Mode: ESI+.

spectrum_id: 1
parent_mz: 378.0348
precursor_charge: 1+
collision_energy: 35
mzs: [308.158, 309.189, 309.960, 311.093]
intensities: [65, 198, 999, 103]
Reads as inorganic or metal-containing ion. This scan alone may not settle the call. Retention time: 0.1 min.

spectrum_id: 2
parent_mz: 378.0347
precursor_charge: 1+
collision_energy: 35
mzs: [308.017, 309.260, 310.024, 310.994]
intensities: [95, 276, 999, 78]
Reads as inorganic or metal-containing ion. This scan alone may not settle the call. Retention time: 0.2 min.

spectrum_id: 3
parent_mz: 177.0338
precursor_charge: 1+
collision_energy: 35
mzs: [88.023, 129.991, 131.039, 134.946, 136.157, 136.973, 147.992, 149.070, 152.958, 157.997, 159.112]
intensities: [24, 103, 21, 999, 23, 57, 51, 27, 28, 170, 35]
Reads as inorganic or metal-containing ion. Retention time: 0.2 min.

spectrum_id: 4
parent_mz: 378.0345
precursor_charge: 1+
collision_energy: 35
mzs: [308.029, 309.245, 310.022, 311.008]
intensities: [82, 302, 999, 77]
Reads as inorganic or metal-containing ion. This scan alone may not settle the call. Retention time: 0.2 min.

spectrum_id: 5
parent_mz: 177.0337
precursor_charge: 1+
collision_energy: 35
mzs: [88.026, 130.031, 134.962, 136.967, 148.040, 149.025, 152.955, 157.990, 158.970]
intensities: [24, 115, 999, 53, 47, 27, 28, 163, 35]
Reads as inorganic or metal-containing ion. This scan alone may not settle the call. Retention time: 0.2 min.

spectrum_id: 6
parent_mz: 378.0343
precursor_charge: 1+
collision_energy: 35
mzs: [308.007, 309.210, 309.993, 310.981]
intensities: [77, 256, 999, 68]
Reads as inorganic or metal-containing ion. This scan alone may not settle the call. Retention time: 0.2 min.

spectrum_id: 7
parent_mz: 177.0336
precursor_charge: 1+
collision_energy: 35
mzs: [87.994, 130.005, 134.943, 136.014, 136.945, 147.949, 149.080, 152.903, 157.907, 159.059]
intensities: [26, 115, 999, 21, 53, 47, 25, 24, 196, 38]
Reads as inorganic or metal-containing ion. This scan alone may not settle the call. Retention time: 0.2 min.

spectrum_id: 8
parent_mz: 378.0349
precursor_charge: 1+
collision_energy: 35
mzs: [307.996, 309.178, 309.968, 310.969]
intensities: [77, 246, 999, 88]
Reads as inorganic or metal-containing ion. Retention time: 0.3 min.

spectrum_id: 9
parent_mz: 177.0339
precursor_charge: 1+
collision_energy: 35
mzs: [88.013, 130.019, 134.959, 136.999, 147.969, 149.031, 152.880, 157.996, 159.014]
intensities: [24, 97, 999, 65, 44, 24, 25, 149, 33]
Reads as inorganic or metal-containing ion. This scan alone may not settle the call. Retention time: 0.3 min.

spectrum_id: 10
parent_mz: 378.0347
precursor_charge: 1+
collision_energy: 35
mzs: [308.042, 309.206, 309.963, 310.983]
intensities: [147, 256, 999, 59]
Reads as inorganic or metal-containing ion. This scan alone may not settle the call. Retention time: 0.3 min.

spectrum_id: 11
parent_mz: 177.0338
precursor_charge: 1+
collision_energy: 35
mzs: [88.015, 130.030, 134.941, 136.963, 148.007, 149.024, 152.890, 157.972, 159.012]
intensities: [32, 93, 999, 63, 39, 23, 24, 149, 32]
Reads as inorganic or metal-containing ion. Retention time: 0.3 min.

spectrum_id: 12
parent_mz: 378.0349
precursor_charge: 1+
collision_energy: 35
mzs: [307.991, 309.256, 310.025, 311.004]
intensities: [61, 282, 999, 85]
Reads as inorganic or metal-containing ion. This scan alone may not settle the call. Retention time: 0.3 min.

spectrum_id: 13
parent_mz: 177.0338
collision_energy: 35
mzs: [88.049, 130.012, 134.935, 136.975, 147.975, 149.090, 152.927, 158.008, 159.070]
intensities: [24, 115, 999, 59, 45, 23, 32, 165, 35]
Reads as inorganic or metal-containing ion. This scan alone may not settle the call. Retention time: 0.3 min.

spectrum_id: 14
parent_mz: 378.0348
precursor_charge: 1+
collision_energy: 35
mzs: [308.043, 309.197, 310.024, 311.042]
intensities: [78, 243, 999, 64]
Reads as inorganic or metal-containing ion. This scan alone may not settle the call. Retention time: 0.4 min.

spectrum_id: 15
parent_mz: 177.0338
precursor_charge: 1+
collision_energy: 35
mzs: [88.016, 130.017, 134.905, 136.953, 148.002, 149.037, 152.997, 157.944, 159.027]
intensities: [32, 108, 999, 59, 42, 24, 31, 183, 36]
Reads as inorganic or metal-containing ion. This scan alone may not settle the call. Retention time: 0.4 min.

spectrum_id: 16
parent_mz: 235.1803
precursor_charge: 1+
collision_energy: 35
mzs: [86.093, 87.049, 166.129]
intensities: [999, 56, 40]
Tentative composition C14H23N2O+. Some main peaks are unassigned, so the spectrum may be mixed. Retention time: 0.4 min.

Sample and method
Listed for the study as a whole: Jatropha curcas, blank sample
Mass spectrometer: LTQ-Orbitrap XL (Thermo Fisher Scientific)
Run details: tissue: fruit; organism: Jatropha curcas; dev stage: stage 2
Dataset: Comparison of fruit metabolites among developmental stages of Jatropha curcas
